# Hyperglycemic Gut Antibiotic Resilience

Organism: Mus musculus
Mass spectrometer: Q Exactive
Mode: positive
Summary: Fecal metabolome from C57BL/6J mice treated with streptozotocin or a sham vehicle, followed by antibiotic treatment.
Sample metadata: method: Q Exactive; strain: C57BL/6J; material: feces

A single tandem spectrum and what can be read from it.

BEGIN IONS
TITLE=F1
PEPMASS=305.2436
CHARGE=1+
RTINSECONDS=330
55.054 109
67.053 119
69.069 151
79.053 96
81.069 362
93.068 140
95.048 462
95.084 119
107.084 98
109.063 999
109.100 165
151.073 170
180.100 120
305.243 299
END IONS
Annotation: Fragments with one fitting formula: 67.053 C5H7+, 55.054 C4H7+. No formula scored well. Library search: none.
